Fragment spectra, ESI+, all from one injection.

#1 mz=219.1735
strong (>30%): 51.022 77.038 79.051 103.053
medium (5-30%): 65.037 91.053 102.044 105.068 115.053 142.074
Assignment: C15H23O+; most likely C15H22O as [M+H]+. No structure assigned. Confidence 0.84. Eluted at 1.7 min.
Peak assignments: 51.022 = C4H3+; 65.037 = C5H5+; 77.038 = C6H5+; 91.053 = C7H7+; 103.053 = C8H7+; 105.068 = C8H9+; 115.053 = C9H7+

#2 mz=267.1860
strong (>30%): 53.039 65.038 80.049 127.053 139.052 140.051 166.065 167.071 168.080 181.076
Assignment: Likely calcium adduct ion: CaC14H29NO+. Confidence 0.55. Eluted at 1.8 min.

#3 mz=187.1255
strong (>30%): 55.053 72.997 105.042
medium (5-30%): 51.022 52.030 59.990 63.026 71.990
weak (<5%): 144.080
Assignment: C9H19N2S+; most likely C9H18N2S as [M+H]+. No structure assigned. A better scan would help confirm this. Confidence 0.84. Eluted at 1.8 min.
Peak assignments: 51.022 = C4H3+; 55.053 = C4H7+; 59.990 = CH2NS+; 63.026 = C2H7S+; 71.990 = C2H2NS+

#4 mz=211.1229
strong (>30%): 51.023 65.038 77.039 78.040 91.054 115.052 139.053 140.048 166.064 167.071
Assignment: C14H15N2+; most likely C14H14N2 as [M+H]+. No structure assigned. Confidence 0.87. Eluted at 1.8 min.
Chance of each structure for C14H14N2 [M+H]+: N,N-diphenylaziridin-1-amine, c1ccc(N(c2ccccc2)N2CC2)cc1 (7%); 2-ethenyl-1,1-diphenylhydrazine, C=CNN(c1ccccc1)c1ccccc1 (5%); not listed (88%)
Peak assignments: 51.023 = C4H3+; 65.038 = C5H5+; 77.039 = C6H5+; 91.054 = C7H7+; 115.052 = C9H7+ (loss of C5H8N2); 139.053 = C11H7+ (loss of C3H8N2); 140.048 = C10H6N+ (loss of C4H9N); 166.064 = C12H8N+ (loss of C2H7N)

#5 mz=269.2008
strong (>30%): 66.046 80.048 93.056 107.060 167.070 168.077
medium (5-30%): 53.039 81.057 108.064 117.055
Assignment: [M+H]+ of C18H24N2, probably 6PPD, CC(C)CC(C)Nc1ccc(Nc2ccccc2)cc1. Likely class: Organonitrogen compounds. Confidence 0.85. Eluted at 1.8 min.
Chance of each structure for C18H24N2 [M+H]+: 6PPD, CC(C)CC(C)Nc1ccc(Nc2ccccc2)cc1 (85%); 4-N-hexan-2-yl-1-N-phenylbenzene-1,4-diamine, CCCCC(C)Nc1ccc(Nc2ccccc2)cc1 (4%); not listed (11%)
Peak assignments: 53.039 = C4H5+; 80.048 = C5H6N+; 107.060 = C6H7N2+

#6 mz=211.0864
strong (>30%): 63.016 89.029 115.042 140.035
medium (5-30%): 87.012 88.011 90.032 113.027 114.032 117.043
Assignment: Tentative composition C13H11N2O+. A better scan would help confirm this. Eluted at 1.9 min.

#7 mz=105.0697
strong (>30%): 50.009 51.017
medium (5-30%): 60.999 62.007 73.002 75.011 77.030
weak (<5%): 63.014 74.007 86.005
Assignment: The ion is C8H9+. Some main peaks are unassigned, so the spectrum may be mixed. Eluted at 1.9 min.

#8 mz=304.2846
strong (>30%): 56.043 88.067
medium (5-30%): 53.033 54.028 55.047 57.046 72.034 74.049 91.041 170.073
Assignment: Tentative composition C17H38NO3+. This ion alone may not settle the call. Some main peaks are unassigned, so the spectrum may be mixed. Eluted at 2.1 min.

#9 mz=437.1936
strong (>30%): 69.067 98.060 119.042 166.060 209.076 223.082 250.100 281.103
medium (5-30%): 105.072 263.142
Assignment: Tentative composition C24H30NaO6+. A better scan would help confirm this. Some main peaks are unassigned, so the spectrum may be mixed. Eluted at 2.2 min.

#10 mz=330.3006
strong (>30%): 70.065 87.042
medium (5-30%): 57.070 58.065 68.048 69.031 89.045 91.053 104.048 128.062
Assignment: Tentative composition C19H40NO3+. A better scan would help confirm this. Eluted at 2.2 min.

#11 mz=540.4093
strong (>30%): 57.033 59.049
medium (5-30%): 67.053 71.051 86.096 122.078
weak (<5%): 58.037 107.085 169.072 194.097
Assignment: Fragments with one fitting formula: 86.096 C5H12N+, 59.049 C3H7O+, 57.033 C3H5O+. Formula: undetermined. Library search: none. Eluted at 2.3 min.

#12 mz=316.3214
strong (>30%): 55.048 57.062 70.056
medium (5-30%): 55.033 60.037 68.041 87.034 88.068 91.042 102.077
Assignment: The ion is C19H42NO2+. A better scan would help confirm this. Some main peaks are unassigned, so the spectrum may be mixed. Eluted at 2.3 min.

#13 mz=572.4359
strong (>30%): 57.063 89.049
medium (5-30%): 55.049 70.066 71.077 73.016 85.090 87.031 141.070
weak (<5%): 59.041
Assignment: The ion is C28H62NO10+. A better scan would help confirm this. Some main peaks are unassigned, so the spectrum may be mixed. Eluted at 2.3 min.

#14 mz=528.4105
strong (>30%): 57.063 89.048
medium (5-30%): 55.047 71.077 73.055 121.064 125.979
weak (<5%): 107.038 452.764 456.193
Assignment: Tentative composition C26H58NO9+. A better scan would help confirm this. Some main peaks are unassigned, so the spectrum may be mixed. Eluted at 2.3 min.

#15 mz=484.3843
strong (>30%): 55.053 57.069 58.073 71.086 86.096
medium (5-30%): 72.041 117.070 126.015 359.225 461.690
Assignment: The ion is C24H54NO8+. Likely class: Organooxygen compounds. A better scan would help confirm this. Confidence 0.94. Eluted at 2.3 min.
Peak assignments: 55.053 = C4H7+; 57.069 = C4H9+; 71.086 = C5H11+; 117.070 = C9H9+

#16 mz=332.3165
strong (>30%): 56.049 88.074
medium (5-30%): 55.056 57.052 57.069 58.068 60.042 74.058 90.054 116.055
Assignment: Tentative composition C19H42NO3+. This ion alone may not settle the call. Confidence 0.60. Eluted at 2.3 min.
Peak assignments: 56.049 = C3H6N+; 57.069 = C4H9+; 88.074 = C4H10NO+; 90.054 = C3H8NO2+

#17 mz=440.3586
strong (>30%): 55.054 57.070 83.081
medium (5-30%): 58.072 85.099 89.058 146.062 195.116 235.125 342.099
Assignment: C22H50NO7+; most likely C22H46O7 as [M+NH4]+. No structure assigned. Likely class: Organooxygen compounds. Confidence 0.80. Eluted at 2.3 min.
Chance of each structure for C22H46O7 [M+NH4]+: CCCCCCCCCCOCCOCCOCCOCCOCCOCCO (50%); not listed (50%)
Peak assignments: 55.054 = C4H7+; 57.070 = C4H9+; 85.099 = C6H13+; 89.058 = C4H9O2+

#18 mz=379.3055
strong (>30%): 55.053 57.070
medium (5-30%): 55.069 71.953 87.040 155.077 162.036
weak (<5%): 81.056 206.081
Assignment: Tentative composition C20H43O6+. This ion alone may not settle the call. Confidence 0.74. Eluted at 2.4 min.
Peak assignments: 55.053 = C4H7+; 57.070 = C4H9+

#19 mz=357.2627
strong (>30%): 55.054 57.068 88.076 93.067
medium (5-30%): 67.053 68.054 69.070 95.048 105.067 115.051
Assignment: Tentative composition C20H37O5+. Some main peaks are unassigned, so the spectrum may be mixed. Eluted at 2.4 min.

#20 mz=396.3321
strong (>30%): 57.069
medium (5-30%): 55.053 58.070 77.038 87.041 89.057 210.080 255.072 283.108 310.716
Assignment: C20H46NO6+; most likely C20H42O6 as [M+NH4]+. No structure assigned. A better scan would help confirm this. Confidence 0.71. Eluted at 2.4 min.
Chance of each structure for C20H42O6 [M+NH4]+: 2-[2-[2-[2-(2-decoxyethoxy)ethoxy]ethoxy]ethoxy]ethanol, CCCCCCCCCCOCCOCCOCCOCCOCCO (27%); 2-[2-[12-[2-(2-hydroxyethoxy)ethoxy]dodecoxy]ethoxy]ethanol, OCCOCCOCCCCCCCCCCCCOCCOCCO (6%); not listed (67%)
Peak assignments: 55.053 = C4H7+; 57.069 = C4H9+; 77.038 = C6H5+

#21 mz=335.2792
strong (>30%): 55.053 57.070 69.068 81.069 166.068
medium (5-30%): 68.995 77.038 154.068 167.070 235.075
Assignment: C18H39O5+; most likely C18H38O5 as [M+H]+. No structure assigned. Likely class: Organooxygen compounds. A better scan would help confirm this. Confidence 0.92. Eluted at 2.4 min.
Chance of each structure for C18H38O5 [M+H]+: 2-[2-[2-(2-decoxyethoxy)ethoxy]ethoxy]ethanol, CCCCCCCCCCOCCOCCOCCOCCO (42%); 2-[2-[2-[2-(3-methylnonoxy)ethoxy]ethoxy]ethoxy]ethanol, CCCCCCC(C)CCOCCOCCOCCOCCO (5%); not listed (53%)
Peak assignments: 55.053 = C4H7+; 57.070 = C4H9+; 68.995 = C3HO2+; 69.068 = C5H9+; 77.038 = C6H5+; 81.069 = C6H9+

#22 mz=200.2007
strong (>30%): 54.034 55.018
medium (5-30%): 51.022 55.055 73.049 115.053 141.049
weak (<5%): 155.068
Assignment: Tentative composition C12H26NO+. Confidence 0.51. Eluted at 2.4 min.
Chance of each structure for C12H25NO [M+H]+: 2,3-dipentyloxiran-2-amine, CCCCCC1OC1(N)CCCCC (14%); not listed (86%)
Peak assignments: 51.022 = C4H3+; 54.034 = C3H4N+; 55.018 = C3H3O+; 55.055 = C4H7+

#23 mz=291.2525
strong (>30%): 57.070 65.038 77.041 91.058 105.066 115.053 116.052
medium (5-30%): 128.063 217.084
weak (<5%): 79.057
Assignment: Tentative composition C16H35O4+. A better scan would help confirm this. Eluted at 2.4 min.

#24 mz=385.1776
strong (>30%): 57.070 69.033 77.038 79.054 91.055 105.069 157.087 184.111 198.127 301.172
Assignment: Fragments with one fitting formula: 79.054 C6H7+, 57.070 C4H9+. Formula: undetermined. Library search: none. Eluted at 2.4 min.

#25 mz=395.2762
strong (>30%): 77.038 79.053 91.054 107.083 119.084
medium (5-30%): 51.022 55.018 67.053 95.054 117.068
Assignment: C23H39O5+; most likely C23H38O5 as [M+H]+. No structure assigned. A better scan would help confirm this. Confidence 0.71. Eluted at 2.4 min.
Chance of each structure for C23H38O5 [M+H]+: Gemeprost, CCCCC(C)(C)C(O)C=CC1C(O)CC(=O)C1CCCCC=CC(=O)OC (18%); not listed (82%)
Peak assignments: 51.022 = C4H3+; 55.018 = C3H3O+; 67.053 = C5H7+; 77.038 = C6H5+; 79.053 = C6H7+; 91.054 = C7H7+; 119.084 = C9H11+

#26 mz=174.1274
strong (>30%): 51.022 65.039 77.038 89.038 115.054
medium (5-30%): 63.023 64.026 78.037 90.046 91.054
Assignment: [M+H]+ of C12H15N; best candidate, uncertain: 2,2,4-Trimethyl-1,2-dihydroquinoline, CC1=CC(C)(C)Nc2ccccc21. Confidence 0.55. Eluted at 2.4 min.
Chance of each structure for C12H15N [M+H]+: 2,2,4-Trimethyl-1,2-dihydroquinoline, CC1=CC(C)(C)Nc2ccccc21 (55%); not listed (45%)
Peak assignments: 51.022 = C4H3+; 63.023 = C5H3+; 65.039 = C5H5+; 77.038 = C6H5+ (loss of C6H11N); 89.038 = C7H5+ (loss of C5H11N); 91.054 = C7H7+ (loss of C5H9N); 115.054 = C9H7+ (loss of C3H9N)

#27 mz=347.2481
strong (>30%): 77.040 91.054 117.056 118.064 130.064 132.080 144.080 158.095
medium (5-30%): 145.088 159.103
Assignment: Tentative composition C24H31N2+. Confidence 0.57. Eluted at 2.5 min.
Chance of each structure for C24H30N2 [M+H]+: CC1=CC(C)(C)Nc2ccc(C3(C)CC(C)(C)Nc4ccccc43)cc21 (16%); not listed (84%)
Peak assignments: 77.040 = C6H5+; 91.054 = C7H7+; 118.064 = C8H8N+; 130.064 = C9H8N+; 132.080 = C9H10N+; 144.080 = C10H10N+; 158.095 = C11H12N+

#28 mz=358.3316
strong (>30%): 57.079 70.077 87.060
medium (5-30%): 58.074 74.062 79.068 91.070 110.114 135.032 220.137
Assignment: Tentative composition C21H44NO3+. A better scan would help confirm this. Some main peaks are unassigned, so the spectrum may be mixed. Eluted at 2.5 min.

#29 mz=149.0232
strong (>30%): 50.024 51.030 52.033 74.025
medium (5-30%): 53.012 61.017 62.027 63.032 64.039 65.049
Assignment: Tentative composition C8H5O3+. Some main peaks are unassigned, so the spectrum may be mixed. Eluted at 2.5 min.

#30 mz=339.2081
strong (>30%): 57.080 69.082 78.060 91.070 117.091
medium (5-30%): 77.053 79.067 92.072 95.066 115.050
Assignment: Tentative composition C21H27N2O2+. A better scan would help confirm this. Some main peaks are unassigned, so the spectrum may be mixed. Eluted at 2.5 min.

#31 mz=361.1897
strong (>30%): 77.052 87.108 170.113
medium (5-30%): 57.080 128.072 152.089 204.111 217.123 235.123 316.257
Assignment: Tentative composition C21H26N2NaO2+. This ion alone may not settle the call. Some main peaks are unassigned, so the spectrum may be mixed. Eluted at 2.5 min.

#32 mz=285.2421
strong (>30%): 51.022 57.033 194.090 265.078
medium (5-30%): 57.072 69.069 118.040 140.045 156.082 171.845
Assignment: The ion is C17H33O3+. A better scan would help confirm this. Some main peaks are unassigned, so the spectrum may be mixed. Eluted at 2.5 min.

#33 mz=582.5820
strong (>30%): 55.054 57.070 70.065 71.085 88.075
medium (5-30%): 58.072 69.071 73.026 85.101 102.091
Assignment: Candidate ion formulas, none certain: C37H76NO3+ (75% of fragment height). If right, neutral C37H75NO3, [M+H]+. If C37H76NO3+: fragment formulas: 102.091 C5H12NO+, 88.075 C4H10NO+, 85.101 C6H13+, 71.085 C5H11+, 70.065 C4H8N+, 69.071 C5H9+, 57.070 C4H9+, 55.054 C4H7+. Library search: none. Eluted at 2.6 min.

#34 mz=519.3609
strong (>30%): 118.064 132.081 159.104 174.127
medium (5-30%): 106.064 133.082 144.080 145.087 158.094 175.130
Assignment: Fragments with one fitting formula: 174.127 C12H16N+, 144.080 C10H10N+, 132.081 C9H10N+. Formula: undetermined. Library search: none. Eluted at 2.7 min.

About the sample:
Organism or sample type: Antarctic bacteria
Instrument: Agilent QTOF
Preparation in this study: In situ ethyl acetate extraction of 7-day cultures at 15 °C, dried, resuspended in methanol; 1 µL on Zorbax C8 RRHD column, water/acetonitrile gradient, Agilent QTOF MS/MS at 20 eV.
Medium: IMA
Study: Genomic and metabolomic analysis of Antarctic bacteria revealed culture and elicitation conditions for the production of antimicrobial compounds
